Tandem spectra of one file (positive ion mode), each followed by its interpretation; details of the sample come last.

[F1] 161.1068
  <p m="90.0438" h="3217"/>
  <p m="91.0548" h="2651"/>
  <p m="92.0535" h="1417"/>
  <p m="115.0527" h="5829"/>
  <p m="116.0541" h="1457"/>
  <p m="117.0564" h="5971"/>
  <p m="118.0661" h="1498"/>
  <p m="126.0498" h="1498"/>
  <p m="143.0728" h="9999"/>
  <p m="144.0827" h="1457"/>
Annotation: Likely formula C10H12N2 ([M+H]+, ion C10H13N2+). Much of the strong signal is not assigned to this ion. Eluted at 1.7 min.

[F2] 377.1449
  <p m="84.0824" h="1117"/>
  <p m="110.0719" h="1435"/> C5H8N3+
  <p m="172.0859" h="6342"/> C10H10N3+
  <p m="198.0683" h="2024"/>
  <p m="216.0797" h="2206"/> C16H10N+ (loss of CH11N3O6)
  <p m="243.0871" h="9999"/>
  <p m="244.0886" h="2311"/>
  <p m="244.1282" h="1133"/>
  <p m="270.1432" h="1148"/>
  <p m="377.1397" h="2251"/>
Annotation: Tentatively Riboflavin, Cc1cc2nc3c(=O)[nH]c(=O)nc-3n(CC(O)C(O)C(O)CO)c2cc1C (C17H20N4O6, [M+H]+). Likely class: Pteridines and derivatives. Eluted at 3.0 min.
Candidates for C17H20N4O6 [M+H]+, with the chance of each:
  Riboflavin, Cc1cc2nc3c(=O)[nH]c(=O)nc-3n(CC(O)C(O)C(O)CO)c2cc1C 61%
  Cc1cc2nc(-c3nnco3)c(=O)n(CC(O)C(O)C(O)CO)c2cc1C 8%
  Cc1cc2nc3[nH]c(=O)n(CC(O)C(O)C(O)CO)c(=O)c3nc2cc1C 6%
  Cc1cccc2c1nc1c(=O)n(C)c(=O)nc-1n2CC(O)C(O)C(O)CO 6%
  none of these 19%

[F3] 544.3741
  <p m="104.1046" h="2871"/>
  <p m="116.1082" h="1177"/> C6H14NO+
  <p m="133.0864" h="1816"/>
  <p m="136.0889" h="1367"/>
  <p m="146.9833" h="1435"/> C4H4O4P+
  <p m="311.1545" h="1401"/>
  <p m="374.2070" h="1177"/> C16H34NNaO5P+ (loss of C11H22O)
  <p m="485.3018" h="9999"/> C24H47NaO6P+ (loss of C3H9N)
  <p m="486.3020" h="1211"/>
  <p m="544.3682" h="1280"/> C27H56NNaO6P+ precursor
Annotation: Tentative composition C27H56NNaO6P+. Likely class: Glycerophospholipids. Eluted at 7.7 min.
Candidates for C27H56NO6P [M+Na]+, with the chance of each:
  PC(O-18:1(9Z)/O-1:0), CCCCCCCCC=CCCCCCCCCOCC(COP(=O)([O-])OCC[N+](C)(C)C)OC 10%
  CCCCCCCCCCCCCCCCCCC(COP(=O)([O-])OCC[N+](C)(C)C)OC(C)=O 8%
  none of these 82%

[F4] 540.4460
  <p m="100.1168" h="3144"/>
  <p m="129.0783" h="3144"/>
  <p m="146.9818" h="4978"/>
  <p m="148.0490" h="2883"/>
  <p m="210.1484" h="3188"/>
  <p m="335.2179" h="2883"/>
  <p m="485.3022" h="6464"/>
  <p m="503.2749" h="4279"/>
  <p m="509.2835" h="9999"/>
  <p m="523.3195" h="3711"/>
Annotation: Formula: undetermined. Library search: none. Eluted at 7.7 min.

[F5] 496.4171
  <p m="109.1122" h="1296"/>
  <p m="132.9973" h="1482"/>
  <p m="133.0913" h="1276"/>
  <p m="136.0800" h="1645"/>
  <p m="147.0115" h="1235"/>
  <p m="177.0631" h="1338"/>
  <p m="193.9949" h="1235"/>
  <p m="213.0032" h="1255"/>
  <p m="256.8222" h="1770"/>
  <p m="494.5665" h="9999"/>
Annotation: Formula: undetermined. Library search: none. Eluted at 10.0 min.

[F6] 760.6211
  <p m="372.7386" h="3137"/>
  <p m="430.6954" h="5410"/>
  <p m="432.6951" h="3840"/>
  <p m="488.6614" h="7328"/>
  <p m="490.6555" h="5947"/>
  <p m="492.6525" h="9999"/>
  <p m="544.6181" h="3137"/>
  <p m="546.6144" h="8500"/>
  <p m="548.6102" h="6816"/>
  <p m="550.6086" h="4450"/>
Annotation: Tentative composition C43H87NO7P+. Much of the strong signal is not assigned to this ion. Eluted at 12.8 min.

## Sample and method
Organism: Porites
MS platform: maXis
Study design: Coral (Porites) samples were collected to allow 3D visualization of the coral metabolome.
This injection: material: coral tissue
Study: 3D Coral Metabolomics
Accession: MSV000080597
